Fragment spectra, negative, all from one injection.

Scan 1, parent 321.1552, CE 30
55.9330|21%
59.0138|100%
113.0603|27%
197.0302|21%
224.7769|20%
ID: Ion formula probably C14H25O8-. Elutes at 638 s.
Peaks:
  59.0138: C2H3O2-
  113.0603: C6H9O2-
  197.0302: C5H9O8- (C9H16 lost)

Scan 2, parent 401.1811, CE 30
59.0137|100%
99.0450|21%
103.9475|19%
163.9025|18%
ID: Ion formula probably C19H29O9-. The spectrum may be mixed. Elutes at 638 s.
Peaks:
  59.0137: C2H3O2-
  99.0450: C5H7O2-

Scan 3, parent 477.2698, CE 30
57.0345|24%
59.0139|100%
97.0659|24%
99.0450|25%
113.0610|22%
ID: Ion formula probably C23H41O10-. Another ion of the same compound would help confirm this. The spectrum may be mixed. Elutes at 638 s.
Peaks:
  57.0345: C3H5O-
  59.0139: C2H3O2-
  97.0659: C6H9O-
  99.0450: C5H7O2-
  113.0610: C6H9O2-

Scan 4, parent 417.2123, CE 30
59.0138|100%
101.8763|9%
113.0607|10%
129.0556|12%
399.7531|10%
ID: Ion formula probably C20H33O9-. The spectrum may be mixed. Elutes at 639 s.
Peaks:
  59.0138: C2H3O2-
  113.0607: C6H9O2-
  129.0556: C6H9O3-

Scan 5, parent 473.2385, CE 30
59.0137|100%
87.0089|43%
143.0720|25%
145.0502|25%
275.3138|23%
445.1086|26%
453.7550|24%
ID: Ion formula probably C23H37O10-. Another ion of the same compound would help confirm this. The spectrum may be mixed. Elutes at 638 s.
Peaks:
  59.0137: C2H3O2-
  87.0089: C3H3O3-
  143.0720: C7H11O3-
  145.0502: C6H9O4-

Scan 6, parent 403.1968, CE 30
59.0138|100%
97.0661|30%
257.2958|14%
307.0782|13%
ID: Ion formula probably C19H31O9-. The spectrum may be mixed. Elutes at 637 s.
Peaks:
  59.0138: C2H3O2-
  97.0661: C6H9O-

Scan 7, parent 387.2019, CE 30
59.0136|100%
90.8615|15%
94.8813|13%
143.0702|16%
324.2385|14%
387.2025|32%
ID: Ion formula probably C19H31O8-. The spectrum may be mixed. Elutes at 639 s.
Peaks:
  59.0136: C2H3O2-
  387.2025: C19H31O8- (precursor)

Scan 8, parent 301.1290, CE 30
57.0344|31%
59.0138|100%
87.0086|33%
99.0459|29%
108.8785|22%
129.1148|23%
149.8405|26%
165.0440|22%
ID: Ion formula probably C14H21O7-. The spectrum may be mixed. Elutes at 637 s.
Peaks:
  57.0344: C3H5O-
  59.0138: C2H3O2-
  87.0086: C3H3O3-
  99.0459: C5H7O2-

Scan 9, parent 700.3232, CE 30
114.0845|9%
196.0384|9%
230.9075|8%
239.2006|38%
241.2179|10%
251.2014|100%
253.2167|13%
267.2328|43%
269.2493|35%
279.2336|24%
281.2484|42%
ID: Tentative formulas, best first: C39H46N3O9- 0.49. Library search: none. The spectrum may be mixed. Elutes at 637 s.

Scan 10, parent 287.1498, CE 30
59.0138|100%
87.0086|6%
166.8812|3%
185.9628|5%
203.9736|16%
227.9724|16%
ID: Ion formula probably C14H23O6-. The spectrum may be mixed. Elutes at 638 s.
Peaks:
  59.0138: C2H3O2-
  87.0086: C3H3O3-

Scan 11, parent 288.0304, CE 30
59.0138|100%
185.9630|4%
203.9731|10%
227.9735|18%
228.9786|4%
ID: Tentative formulas, best first: C11H12Cl2N3O2- 0.52. If right, neutral C11H13Cl2N3O2, [M-H]-. If C11H12Cl2N3O2-: fragments: 227.9735 C8H4Cl2N3O-, 203.9731 C6H4Cl2N3O-, 59.0138 C2H3O2-. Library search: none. The spectrum may be mixed. Elutes at 639 s.

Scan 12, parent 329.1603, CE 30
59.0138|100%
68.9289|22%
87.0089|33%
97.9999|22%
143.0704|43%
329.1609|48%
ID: Ion formula probably C16H25O7-. Elutes at 639 s.
Peaks:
  59.0138: C2H3O2-
  87.0089: C3H3O3-
  143.0704: C7H11O3- (C9H14O4 lost)
  329.1609: C16H25O7- (precursor)

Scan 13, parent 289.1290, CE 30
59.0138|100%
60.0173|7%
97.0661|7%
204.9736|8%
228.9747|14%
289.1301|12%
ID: Ion formula probably C13H21O7-. A better scan would help confirm this. The spectrum may be mixed. Elutes at 639 s.
Peaks:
  59.0138: C2H3O2-
  97.0661: C6H9O- (C7H12O6 lost)
  289.1301: C13H21O7- (precursor)

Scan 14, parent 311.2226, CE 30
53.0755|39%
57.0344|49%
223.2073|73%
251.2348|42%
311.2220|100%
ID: Ion formula probably C18H31O4-. The spectrum may be mixed. Elutes at 638 s.
Peaks:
  57.0344: C3H5O-
  223.2073: C15H27O- (C3H4O3 lost)
  311.2220: C18H31O4- (precursor)

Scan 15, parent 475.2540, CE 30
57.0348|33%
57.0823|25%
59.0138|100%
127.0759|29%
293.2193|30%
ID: Ion formula probably C23H39O10-. The spectrum may be mixed. Elutes at 638 s.
Peaks:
  57.0348: C3H5O-
  59.0138: C2H3O2-
  127.0759: C7H11O2-

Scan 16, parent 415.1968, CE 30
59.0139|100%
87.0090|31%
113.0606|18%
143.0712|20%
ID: Ion formula probably C20H31O9-. The spectrum may be mixed. Elutes at 638 s.
Peaks:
  59.0139: C2H3O2-
  87.0090: C3H3O3-
  113.0606: C6H9O2-
  143.0712: C7H11O3-

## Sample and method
Source: Caenorhabditis elegans
Instrument: Thermo Orbitrap ID-X Tribrid
Time: day 1 adult
Medium: NGM plates with OP50, 51 mM NaCl
Material: whole worms (day 1 adults)
Method: negative mode lipidomics, C18
Genotype: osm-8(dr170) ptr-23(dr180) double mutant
Sample: chromatography: Reversed phase; Thermo Accucore Vanquish C18+ UHPLC (100 x 2.1mm, 1.5um)
Title: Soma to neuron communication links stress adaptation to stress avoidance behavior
